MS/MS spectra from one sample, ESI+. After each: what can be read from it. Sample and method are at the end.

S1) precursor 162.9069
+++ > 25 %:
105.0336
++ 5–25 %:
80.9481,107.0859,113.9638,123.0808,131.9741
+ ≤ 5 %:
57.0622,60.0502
Not annotated. RT 2.6 min.

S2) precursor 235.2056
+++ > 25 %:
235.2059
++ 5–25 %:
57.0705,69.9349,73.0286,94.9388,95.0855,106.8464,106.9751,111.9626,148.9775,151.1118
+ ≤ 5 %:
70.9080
Best ion formula, uncertain: C16H27O+. RT 2.6 min.

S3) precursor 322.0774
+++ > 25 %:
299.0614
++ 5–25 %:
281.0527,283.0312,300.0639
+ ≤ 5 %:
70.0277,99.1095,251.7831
Reads as siloxane background ion. RT 2.7 min.

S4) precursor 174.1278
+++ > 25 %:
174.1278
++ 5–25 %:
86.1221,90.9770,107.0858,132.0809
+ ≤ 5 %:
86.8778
C12H16N+; most likely C12H15N as [M+H]+. No structure assigned. RT 3.9 min.

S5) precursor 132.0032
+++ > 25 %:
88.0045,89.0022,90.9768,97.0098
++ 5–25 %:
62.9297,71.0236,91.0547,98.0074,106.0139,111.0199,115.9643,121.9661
Unknown. RT 5.3 min.

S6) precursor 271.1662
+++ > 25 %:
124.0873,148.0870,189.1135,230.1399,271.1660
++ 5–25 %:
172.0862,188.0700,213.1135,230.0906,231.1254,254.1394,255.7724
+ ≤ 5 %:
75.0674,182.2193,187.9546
Best ion formula, uncertain: C14H19N6+. RT 5.9 min.
Peak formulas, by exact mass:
m/z 124.0873 C6H10N3+
m/z 148.0870 C8H10N3+
m/z 172.0862 C10H10N3+
m/z 189.1135 C10H13N4+
m/z 213.1135 C12H13N4+
m/z 230.1399 C12H16N5+
m/z 254.1394 C14H16N5+
m/z 271.1660 C14H19N6+ precursor

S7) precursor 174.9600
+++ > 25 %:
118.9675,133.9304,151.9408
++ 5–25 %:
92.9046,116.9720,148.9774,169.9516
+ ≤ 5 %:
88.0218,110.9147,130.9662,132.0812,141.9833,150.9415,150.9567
Reads as inorganic or metal-containing ion. RT 6.0 min.

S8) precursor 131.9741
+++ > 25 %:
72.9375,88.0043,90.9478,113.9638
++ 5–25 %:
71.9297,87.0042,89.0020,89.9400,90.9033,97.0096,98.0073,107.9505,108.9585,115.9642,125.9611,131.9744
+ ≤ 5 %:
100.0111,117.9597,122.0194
Probably not a sample metabolite as such: iron adduct ion, FeC2H6NO2+. RT 6.4 min.

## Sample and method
MS platform: Q Exactive
Run type: blank
Study: ONR Primary - Rat - fecal
